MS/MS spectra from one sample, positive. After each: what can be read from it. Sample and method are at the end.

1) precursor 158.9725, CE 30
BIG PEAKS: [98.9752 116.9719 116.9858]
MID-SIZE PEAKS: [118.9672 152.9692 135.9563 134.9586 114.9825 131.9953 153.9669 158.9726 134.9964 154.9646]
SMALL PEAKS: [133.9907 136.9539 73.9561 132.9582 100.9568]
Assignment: Likely inorganic or metal-containing ion. Confidence 0.80. The spectrum may be mixed. Retention time: 0.1 min.

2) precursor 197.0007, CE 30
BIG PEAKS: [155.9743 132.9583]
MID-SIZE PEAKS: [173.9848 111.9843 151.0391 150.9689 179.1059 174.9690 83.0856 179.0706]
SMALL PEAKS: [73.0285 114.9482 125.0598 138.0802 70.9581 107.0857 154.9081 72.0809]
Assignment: Likely metal adduct ion. Confidence 0.75. Retention time: 0.1 min.

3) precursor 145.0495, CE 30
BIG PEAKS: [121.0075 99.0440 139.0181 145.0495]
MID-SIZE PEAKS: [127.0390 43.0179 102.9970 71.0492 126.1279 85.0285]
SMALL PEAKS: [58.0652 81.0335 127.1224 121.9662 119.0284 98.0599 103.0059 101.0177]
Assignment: Mass differences fit H2O to 127.0390, CH2O2 to 99.0440, C2H2O3 to 71.0492. Ion formula C6H9O4+; adduct and structure open. Retention time: 0.1 min.

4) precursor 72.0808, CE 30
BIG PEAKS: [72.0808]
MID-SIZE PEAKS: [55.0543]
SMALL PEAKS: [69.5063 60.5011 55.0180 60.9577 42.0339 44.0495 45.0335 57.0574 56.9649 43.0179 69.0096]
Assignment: Mass differences fit NH3 to 55.0543. Ion C4H10N+, likely [M+H]+ of C4H9N; structure open. Confidence 0.94. Retention time: 0.2 min.
Structure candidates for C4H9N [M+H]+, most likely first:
Pyrrolidine, C1CCNC1, p=0.12
2,3-dimethylaziridine, CC1NC1C, p=0.04
2,2-dimethylaziridine, CC1(C)CN1, p=0.04
butan-2-imine, CCC(C)=N, p=0.03
not listed, p=0.77

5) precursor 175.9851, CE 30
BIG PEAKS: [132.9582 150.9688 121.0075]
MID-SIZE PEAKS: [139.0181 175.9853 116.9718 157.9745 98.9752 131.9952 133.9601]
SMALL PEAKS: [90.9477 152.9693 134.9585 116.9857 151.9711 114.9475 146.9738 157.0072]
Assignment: Likely inorganic or metal-containing ion. Confidence 0.80. Retention time: 0.1 min.

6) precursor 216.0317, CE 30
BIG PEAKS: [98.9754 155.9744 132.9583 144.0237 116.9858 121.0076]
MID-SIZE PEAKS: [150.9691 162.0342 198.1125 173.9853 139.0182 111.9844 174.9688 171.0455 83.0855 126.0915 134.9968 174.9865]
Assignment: Mass differences fit C3H6 to 173.9853. Retention time: 0.1 min.

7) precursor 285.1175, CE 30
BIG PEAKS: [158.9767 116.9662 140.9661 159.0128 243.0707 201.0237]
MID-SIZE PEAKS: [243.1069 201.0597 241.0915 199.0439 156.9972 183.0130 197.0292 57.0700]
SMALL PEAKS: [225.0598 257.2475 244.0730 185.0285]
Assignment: Mass differences fit C2H2O to 243.1069, C3H6 to 243.0707. Low-mass fragments fit 57.0700 C4H9+. Retention time: 0.1 min.

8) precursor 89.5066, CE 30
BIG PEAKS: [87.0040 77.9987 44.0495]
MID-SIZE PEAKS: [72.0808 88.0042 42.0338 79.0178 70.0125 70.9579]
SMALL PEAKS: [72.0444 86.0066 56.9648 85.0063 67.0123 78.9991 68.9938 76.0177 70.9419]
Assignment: Not annotated. The spectrum may be mixed. Retention time: 0.1 min.

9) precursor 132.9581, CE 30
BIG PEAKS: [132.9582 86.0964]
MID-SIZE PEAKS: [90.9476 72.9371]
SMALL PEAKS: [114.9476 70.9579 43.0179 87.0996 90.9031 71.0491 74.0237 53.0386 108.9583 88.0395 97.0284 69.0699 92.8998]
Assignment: Likely inorganic or metal-containing ion. A better scan would help confirm this. Confidence 0.78. Retention time: 0.1 min.

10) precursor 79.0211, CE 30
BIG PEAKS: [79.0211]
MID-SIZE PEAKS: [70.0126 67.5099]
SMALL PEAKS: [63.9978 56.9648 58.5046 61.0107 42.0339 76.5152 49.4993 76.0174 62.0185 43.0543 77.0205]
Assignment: Mass differences fit H2O to 61.0107. [M+H]+ of C2H6OS, probably Dimethyl sulfoxide, C[S+](C)[O-]. Retention time: 0.1 min.

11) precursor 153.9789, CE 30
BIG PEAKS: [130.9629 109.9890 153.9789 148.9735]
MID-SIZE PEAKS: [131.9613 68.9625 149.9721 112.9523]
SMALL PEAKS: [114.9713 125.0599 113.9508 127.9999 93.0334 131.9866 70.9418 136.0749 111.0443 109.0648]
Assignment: Likely inorganic or metal-containing ion. Confidence 0.80. Retention time: 0.1 min.

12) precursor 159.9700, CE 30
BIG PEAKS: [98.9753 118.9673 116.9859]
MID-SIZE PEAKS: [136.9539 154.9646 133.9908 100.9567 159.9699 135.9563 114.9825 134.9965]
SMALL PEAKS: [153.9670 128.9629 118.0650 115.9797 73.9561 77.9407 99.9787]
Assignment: Likely inorganic or metal-containing ion. Confidence 0.80. Retention time: 0.1 min.

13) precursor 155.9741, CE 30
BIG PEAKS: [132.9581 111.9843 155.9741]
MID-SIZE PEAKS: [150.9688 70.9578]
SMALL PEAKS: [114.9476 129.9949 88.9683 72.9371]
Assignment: Likely inorganic or metal-containing ion. Confidence 0.80. Retention time: 0.1 min.

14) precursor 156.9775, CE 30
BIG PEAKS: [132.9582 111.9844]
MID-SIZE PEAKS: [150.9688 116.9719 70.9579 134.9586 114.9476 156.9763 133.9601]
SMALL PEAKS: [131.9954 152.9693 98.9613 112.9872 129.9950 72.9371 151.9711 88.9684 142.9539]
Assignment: Likely inorganic or metal-containing ion. Confidence 0.80. The spectrum may be mixed. Retention time: 0.1 min.

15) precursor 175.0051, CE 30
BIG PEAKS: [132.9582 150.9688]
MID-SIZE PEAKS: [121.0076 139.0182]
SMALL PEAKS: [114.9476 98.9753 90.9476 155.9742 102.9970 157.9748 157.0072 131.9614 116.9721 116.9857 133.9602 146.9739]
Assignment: Likely inorganic or metal-containing ion. Confidence 0.80. Retention time: 0.1 min.

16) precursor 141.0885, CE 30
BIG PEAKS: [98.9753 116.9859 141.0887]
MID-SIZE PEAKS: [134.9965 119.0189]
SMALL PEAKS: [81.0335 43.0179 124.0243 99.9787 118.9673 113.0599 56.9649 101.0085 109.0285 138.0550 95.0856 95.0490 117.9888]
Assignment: Low-mass fragments fit 81.0335 C5H5O+. Retention time: 0.1 min.

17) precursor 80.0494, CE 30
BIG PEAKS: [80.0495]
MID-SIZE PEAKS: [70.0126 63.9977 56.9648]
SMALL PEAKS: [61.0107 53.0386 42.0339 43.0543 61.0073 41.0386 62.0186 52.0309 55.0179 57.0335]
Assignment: Mass differences fit HCN to 53.0386. Best ion formula, uncertain: C5H6N+. This spectrum alone may not be enough to confirm it. Retention time: 0.1 min.

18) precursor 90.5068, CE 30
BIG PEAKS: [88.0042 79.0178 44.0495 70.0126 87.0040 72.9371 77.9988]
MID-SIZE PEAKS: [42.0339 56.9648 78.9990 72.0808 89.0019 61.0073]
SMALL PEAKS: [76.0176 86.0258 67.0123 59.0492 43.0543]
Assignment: Not annotated. The spectrum may be mixed. Retention time: 0.1 min.

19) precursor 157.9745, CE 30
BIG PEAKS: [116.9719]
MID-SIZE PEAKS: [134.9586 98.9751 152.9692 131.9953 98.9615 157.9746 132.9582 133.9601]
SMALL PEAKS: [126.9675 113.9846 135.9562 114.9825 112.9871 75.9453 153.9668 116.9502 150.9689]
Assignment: Likely inorganic or metal-containing ion. Confidence 0.80. Retention time: 0.1 min.

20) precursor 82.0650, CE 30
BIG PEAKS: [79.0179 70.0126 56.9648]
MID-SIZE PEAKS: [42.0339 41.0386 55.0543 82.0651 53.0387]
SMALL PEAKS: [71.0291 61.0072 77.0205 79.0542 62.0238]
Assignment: Best ion formula, uncertain: C5H8N+. This spectrum alone may not be enough to confirm it. Much of the strong signal is not assigned to this ion. The spectrum may be mixed. Retention time: 0.2 min.

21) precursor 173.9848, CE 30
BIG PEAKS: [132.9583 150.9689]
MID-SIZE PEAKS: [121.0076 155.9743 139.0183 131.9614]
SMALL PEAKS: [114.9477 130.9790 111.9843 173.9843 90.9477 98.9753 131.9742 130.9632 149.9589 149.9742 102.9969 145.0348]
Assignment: Likely inorganic or metal-containing ion. Confidence 0.80. Retention time: 0.1 min.

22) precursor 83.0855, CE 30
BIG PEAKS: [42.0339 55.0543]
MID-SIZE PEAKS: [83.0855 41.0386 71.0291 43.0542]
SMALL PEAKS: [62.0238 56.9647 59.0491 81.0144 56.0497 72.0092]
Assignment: Mass differences fit C2H4 to 55.0543, C3H6 to 41.0386. Assigned ions: 55.0543 C4H7+, 43.0542 C3H7+, 41.0386 C3H5+. Ion formula C6H11+; adduct and structure open. Confidence 0.96. Retention time: 0.1 min.

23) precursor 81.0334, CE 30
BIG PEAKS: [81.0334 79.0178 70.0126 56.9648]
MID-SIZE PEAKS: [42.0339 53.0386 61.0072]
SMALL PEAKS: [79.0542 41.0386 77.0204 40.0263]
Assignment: Mass differences fit CO to 53.0386. Ion C5H5O+, likely [M+H]+ of C5H4O; structure open. The spectrum may be mixed. Retention time: 0.1 min.

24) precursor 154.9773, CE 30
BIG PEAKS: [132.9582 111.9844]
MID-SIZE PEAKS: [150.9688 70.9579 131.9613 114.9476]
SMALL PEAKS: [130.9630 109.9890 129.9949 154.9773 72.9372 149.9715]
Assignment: Likely inorganic or metal-containing ion. Confidence 0.80. The spectrum may be mixed. Retention time: 0.1 min.

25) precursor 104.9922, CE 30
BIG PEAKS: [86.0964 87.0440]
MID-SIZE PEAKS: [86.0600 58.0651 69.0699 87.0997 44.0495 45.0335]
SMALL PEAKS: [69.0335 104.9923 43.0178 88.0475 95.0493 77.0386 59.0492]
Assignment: Unassigned. Retention time: 0.2 min.

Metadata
Organism or sample type: Medicago sativa (alfalfa silage)
Acquired on: Thermo Orbitrap Exploris 120
Study design: Alfalfa silage was prepared with or without a Lactiplantibacillus plantarum BX62 inoculant and analysed by untargeted metabolomics. The study asks whether inoculation changes silage flavonoid content, which is linked to higher milk fat in goats fed the silage.
This injection: method: positive mode; treatment: no inoculation (water spray control); material: alfalfa silage; factor: No inoculation; sample source: CK Silage
Study: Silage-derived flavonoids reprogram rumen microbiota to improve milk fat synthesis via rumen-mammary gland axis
